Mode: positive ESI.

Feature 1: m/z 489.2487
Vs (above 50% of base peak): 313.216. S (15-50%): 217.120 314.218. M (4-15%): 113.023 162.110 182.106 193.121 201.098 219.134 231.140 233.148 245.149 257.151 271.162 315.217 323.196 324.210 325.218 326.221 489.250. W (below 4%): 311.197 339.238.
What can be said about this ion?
Mass differences fit C6H8O6 to 313.216. Low-mass fragments fit 113.023 C5H5O3+. RT 5.4 min.

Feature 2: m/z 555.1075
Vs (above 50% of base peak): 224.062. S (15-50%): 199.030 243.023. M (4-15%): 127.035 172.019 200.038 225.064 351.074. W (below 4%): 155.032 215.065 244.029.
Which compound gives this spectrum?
Ranked ion formulas (unconfirmed): C14H29N4O15P2+ 0.17. RT 5.6 min.

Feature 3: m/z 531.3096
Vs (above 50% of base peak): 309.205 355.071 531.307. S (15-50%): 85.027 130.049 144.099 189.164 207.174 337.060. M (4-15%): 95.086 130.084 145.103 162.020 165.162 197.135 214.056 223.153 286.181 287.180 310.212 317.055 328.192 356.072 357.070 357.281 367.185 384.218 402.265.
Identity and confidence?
Low-mass fragments fit 165.162 C12H21+, 130.049 C5H8NO3+, 95.086 C7H11+. RT 5.2 min.

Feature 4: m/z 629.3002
Vs (above 50% of base peak): 313.153 [C18H21N2O3+]. S (15-50%): 285.122 [C16H17N2O3+] 311.142 [C23H19O+] 314.155 595.256 613.274 [C35H39N3O7+•]. M (4-15%): 217.029 243.114 255.112 [C15H15N2O2+] 285.005 299.111 299.135 315.167 317.146 325.149 [C14H21N4O5+] 329.181 466.235 [C31H32NO3+] 510.255 [C28H36N3O6+] 511.243 596.267 614.263 627.312. W (below 4%): 161.133 199.020 226.110 377.247 476.197 541.258.
Which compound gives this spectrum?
Tentative composition C35H41N4O7+. Likely class: Tetrapyrroles and derivatives. RT 5.6 min.

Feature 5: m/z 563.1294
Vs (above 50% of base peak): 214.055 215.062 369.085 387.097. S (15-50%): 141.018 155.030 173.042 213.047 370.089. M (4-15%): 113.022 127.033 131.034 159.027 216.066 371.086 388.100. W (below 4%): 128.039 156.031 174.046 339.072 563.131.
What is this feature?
Mass differences fit C6H8O6 to 387.097. Low-mass fragments fit 113.022 C5H5O3+. RT 5.1 min.

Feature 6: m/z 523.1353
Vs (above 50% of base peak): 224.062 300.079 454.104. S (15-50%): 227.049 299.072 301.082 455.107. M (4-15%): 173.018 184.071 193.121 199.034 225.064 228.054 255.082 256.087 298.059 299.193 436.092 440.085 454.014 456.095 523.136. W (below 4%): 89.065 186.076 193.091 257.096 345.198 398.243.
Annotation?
Ranked ion formulas (unconfirmed): C23H27N2O10S+ 0.17. RT 5.5 min.

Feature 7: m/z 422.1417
Vs (above 50% of base peak): 224.063 [C10H8F2N3O+]. S (15-50%): 199.087. M (4-15%): 127.034 169.076 197.052 [C9H7F2N2O+] 225.063 [C11H7N5O+•] 335.096 353.107 [C20H15F2N2O2+]. W (below 4%): 154.045 155.027 198.077.
What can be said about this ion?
Tentatively CC(c1cc(-c2ccc(C#N)cc2)no1)C(O)(Cn1cncn1)c1ccc(F)cc1F or a related isomer (C22H17F2N5O2, [M+H]+). Likely class: Benzene and substituted derivatives. RT 5.6 min.
Candidates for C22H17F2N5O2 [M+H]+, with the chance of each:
0.17 CC(c1cc(-c2ccc(C#N)cc2)no1)C(O)(Cn1cncn1)c1ccc(F)cc1F
0.11 CC(c1nc(-c2ccc(C#N)cc2)co1)C(O)(Cn1cncn1)c1ccc(F)cc1F (in silico)
0.72 something else

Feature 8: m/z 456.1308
Vs (above 50% of base peak): 224.061. S (15-50%): 233.072 [C12H10FN2O2+] 387.094 [C20H17F2N2O2S+]. M (4-15%): 127.034 [C7H5F2+] 135.028 155.024 170.060 190.066 191.071 [C9H8FN4+] 225.072 232.062 234.073 301.168 369.085 [C20H15F2N2OS+] 388.095 399.137.
What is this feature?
C22H20F2N5O2S+; most likely C22H19F2N5O2S as [M+H]+. No structure assigned. Likely class: Benzene and substituted derivatives. RT 5.0 min.
Candidates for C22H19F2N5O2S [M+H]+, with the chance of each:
0.17 CC(c1nc(-c2ccc(C(N)=O)cc2)cs1)C(O)(Cn1cncn1)c1ccc(F)cc1F (in silico)
0.11 CC(c1nc(-c2ccc(C(N)=O)cc2)cs1)C(O)(Cn1cncn1)c1cc(F)ccc1F
0.72 something else

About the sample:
Source: Homo sapiens
Mass spectrometer: maXis
Material: plasma
Study: S aureus infection biomarkers
